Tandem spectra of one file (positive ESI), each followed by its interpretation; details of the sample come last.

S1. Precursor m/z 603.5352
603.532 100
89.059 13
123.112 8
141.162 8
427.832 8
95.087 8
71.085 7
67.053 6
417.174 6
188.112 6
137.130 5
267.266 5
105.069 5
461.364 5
Best ion formula, uncertain: C39H71O4+. A better scan would help confirm this. It comes off at 1023 s.

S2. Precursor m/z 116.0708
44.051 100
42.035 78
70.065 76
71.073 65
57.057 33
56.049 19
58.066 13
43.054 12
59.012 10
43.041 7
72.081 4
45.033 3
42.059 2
Composition C5H10NO2+; not identified further. Confidence 1.00. It comes off at 1008 s.
Fragment ions: 70.065: C4H8N+ (loss of CH2O2); 59.012: C2H3O2+ (loss of C3H7N); 58.066: C3H8N+ (loss of C2H2O2); 56.049: C3H6N+ (loss of C2H4O2); 43.054: C3H7+ (loss of C2H3NO2); 42.035: C2H4N+ (loss of C3H6O2)

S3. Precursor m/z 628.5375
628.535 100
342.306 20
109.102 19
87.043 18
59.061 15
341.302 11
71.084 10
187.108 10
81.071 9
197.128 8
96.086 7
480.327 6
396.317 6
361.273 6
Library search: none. Formula: undetermined. By mass alone: 109.102 C8H13+, 87.043 C4H7O2+. It comes off at 1016 s.

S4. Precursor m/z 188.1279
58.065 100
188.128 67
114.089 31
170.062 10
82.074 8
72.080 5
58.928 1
Composition C9H18NO3+; not identified further. A better scan would help confirm this. Confidence 0.91. It comes off at 1030 s.
Fragment ions: 188.128: C9H18NO3+ precursor; 72.080: C4H10N+; 58.065: C3H8N+

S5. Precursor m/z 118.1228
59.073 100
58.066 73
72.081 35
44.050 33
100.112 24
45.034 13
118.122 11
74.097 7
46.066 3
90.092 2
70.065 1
Likely N,N-Diethylethanolamine, CCN(CC)CCO (C6H15NO, [M+H]+). Confidence 0.80. It comes off at 1021 s.
Ranked candidates for C6H15NO [M+H]+: 0.80 N,N-Diethylethanolamine, CCN(CC)CCO; 0.20 something else
Fragment ions: 118.122: C6H16NO+ precursor; 100.112: C6H14N+ (loss of H2O); 74.097: C4H12N+ (loss of C2H4O); 72.081: C4H10N+ (loss of C2H6O); 58.066: C3H8N+ (loss of C3H8O); 45.034: C2H5O+ (loss of C4H11N); 44.050: C2H6N+ (loss of C4H10O)

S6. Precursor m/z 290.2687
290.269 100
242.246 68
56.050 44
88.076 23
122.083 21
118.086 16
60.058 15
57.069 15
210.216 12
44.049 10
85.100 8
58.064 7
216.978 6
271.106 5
[M+H]+ of C16H35NO3; a weak lead is N,N-bis(2-hydroxyethyl)dodecan-1-amine oxide, CCCCCCCCCCCC[N+]([O-])(CCO)CCO or something close to it. Confidence 0.52. It comes off at 1027 s.
Ranked candidates for C16H35NO3 [M+H]+: 0.52 N,N-bis(2-hydroxyethyl)dodecan-1-amine oxide, CCCCCCCCCCCC[N+]([O-])(CCO)CCO; 0.48 something else
Fragment ions: 290.269: C16H36NO3+ precursor; 242.246: C15H32NO+ (loss of CH4O2); 118.086: C5H12NO2+; 88.076: C4H10NO+; 85.100: C6H13+; 58.064: C3H8N+; 57.069: C4H9+; 56.050: C3H6N+; 44.049: C2H6N+

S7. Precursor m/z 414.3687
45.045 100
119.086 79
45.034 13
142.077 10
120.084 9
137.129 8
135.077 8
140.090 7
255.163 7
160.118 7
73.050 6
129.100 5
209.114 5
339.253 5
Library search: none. Candidate ion formulas, none certain: C23H48N3O3+ (58% of fragment height). By mass alone: 119.086 C9H11+, 45.034 C2H5O+. It comes off at 1018 s.

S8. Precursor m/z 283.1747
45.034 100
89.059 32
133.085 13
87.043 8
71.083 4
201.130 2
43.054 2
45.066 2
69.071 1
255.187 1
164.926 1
Tentatively Hexaethylene glycol, OCCOCCOCCOCCOCCOCCO (C12H26O7, [M+H]+). Confidence 0.68. It comes off at 1022 s.
Ranked candidates for C12H26O7 [M+H]+: 0.68 Hexaethylene glycol, OCCOCCOCCOCCOCCOCCO; 0.32 something else
Fragment ions: 133.085: C6H13O3+; 89.059: C4H9O2+; 87.043: C4H7O2+; 45.034: C2H5O+

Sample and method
Sample origin: Homo sapiens
Mass spectrometer: 6545 Q-TOF LC/MS
This injection: dose: 5 uL injection
Dataset: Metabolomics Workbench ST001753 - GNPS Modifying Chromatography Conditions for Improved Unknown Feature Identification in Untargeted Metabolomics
